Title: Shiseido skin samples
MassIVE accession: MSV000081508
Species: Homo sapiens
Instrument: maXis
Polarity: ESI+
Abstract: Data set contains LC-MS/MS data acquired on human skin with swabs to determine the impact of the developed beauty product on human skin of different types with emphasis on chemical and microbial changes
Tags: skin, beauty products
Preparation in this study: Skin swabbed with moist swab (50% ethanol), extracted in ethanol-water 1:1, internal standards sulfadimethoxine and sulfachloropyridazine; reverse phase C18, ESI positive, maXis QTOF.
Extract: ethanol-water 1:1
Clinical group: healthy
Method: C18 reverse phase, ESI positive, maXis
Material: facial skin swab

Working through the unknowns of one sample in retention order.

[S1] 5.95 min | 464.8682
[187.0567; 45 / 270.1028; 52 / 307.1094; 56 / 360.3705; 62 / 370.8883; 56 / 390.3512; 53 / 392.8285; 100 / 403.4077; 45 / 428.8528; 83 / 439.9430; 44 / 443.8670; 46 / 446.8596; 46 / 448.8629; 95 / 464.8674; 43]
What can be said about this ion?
Losses from the precursor: H2O to 446.8596.

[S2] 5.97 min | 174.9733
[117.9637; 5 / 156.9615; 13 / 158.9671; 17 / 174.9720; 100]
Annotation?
Likely inorganic or metal-containing ion. A better scan would help confirm this. Estimated probability 0.78.

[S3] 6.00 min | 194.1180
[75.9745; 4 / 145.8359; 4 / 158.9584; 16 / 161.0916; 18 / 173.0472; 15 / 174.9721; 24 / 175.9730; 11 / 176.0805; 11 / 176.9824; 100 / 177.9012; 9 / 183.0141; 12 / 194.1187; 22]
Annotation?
Ion formula probably C11H16NO2+. Some main peaks are unassigned, so the spectrum may be mixed.

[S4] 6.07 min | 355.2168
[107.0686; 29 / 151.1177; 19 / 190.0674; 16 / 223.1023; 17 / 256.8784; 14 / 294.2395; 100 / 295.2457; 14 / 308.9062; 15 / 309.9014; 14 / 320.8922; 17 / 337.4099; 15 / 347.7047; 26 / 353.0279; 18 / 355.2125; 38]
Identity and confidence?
Ion formula probably C16H35O6S+. A better scan would help confirm this.

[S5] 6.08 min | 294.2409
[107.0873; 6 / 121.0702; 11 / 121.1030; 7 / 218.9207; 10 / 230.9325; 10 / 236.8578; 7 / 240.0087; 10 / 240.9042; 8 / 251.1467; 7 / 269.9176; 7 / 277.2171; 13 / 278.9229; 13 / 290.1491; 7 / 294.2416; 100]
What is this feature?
Ion formula probably C18H32NO2+. A better scan would help confirm this.

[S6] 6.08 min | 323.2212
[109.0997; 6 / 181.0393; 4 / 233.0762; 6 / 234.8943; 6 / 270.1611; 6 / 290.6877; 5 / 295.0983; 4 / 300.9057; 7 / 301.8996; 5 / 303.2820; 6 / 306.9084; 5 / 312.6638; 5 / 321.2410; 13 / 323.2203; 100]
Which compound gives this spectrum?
Ion formula probably C17H32NaO4+. This ion alone may not settle the call.

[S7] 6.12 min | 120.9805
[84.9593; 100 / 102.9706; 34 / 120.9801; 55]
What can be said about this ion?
Probably not a sample metabolite as such: calcium adduct ion, CaCH5O4+. A better scan would help confirm this. Estimated probability 0.79.

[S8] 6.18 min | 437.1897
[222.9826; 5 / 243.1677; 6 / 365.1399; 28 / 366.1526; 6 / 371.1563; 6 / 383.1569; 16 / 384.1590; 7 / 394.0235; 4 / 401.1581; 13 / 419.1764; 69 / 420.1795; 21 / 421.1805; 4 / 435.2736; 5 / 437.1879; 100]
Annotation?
Losses from the precursor: H2O to 419.1764, 3 H2O to 383.1569.
